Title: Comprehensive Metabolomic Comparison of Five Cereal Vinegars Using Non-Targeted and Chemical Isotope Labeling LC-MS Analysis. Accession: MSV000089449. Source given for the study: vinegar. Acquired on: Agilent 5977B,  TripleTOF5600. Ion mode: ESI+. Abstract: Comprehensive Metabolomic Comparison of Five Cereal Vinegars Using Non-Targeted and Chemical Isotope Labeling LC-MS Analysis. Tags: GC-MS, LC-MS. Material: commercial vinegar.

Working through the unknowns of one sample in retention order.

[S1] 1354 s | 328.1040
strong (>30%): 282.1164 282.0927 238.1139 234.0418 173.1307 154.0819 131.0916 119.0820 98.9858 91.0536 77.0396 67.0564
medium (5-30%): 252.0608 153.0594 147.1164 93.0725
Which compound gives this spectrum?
Small ions: 147.1164 C11H15+, 77.0396 C6H5+.

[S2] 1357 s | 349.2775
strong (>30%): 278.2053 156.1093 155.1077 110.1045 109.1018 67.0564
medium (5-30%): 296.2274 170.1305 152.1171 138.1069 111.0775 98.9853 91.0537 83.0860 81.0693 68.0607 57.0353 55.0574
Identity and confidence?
Small ions: 109.1018 C8H13+, 91.0537 C7H7+, 83.0860 C6H11+, 81.0693 C6H9+.

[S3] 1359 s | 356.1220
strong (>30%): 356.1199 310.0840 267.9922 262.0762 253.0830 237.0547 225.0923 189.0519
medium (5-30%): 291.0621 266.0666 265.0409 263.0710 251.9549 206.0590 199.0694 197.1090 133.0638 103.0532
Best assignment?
Formula candidates: C16H20F2N3O2S+, score 0.27.

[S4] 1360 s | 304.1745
strong (>30%): 113.0607 [C6H9O2+]
medium (5-30%): 172.8621 128.8686 69.0694 [C5H9+] 69.0363
Identity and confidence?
Tentative composition C14H26NO6+. Class: Carboxylic acids and derivatives. Confidence 0.90.

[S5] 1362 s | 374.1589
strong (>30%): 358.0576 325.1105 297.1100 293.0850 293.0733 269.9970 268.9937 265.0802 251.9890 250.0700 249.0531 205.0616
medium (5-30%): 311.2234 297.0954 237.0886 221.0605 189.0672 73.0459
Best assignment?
The ion is C20H24NO6+. Some main peaks are unassigned, so the spectrum may be mixed.

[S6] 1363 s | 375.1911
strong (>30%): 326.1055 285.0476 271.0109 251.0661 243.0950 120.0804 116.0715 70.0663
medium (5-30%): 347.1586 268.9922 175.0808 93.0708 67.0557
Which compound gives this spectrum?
Small ions: 120.0804 C8H10N+, 116.0715 C5H10NO2+, 93.0708 C7H9+, 70.0663 C4H8N+.

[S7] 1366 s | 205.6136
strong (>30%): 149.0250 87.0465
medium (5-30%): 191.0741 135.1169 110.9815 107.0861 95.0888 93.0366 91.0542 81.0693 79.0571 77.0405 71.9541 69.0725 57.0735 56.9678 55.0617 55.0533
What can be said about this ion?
No confident match or formula.

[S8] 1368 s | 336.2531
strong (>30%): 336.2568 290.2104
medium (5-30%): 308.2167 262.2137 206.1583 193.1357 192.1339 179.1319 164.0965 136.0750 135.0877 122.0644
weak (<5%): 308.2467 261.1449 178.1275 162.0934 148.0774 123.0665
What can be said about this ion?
Formula candidates: C20H34NO3+, score 0.09.
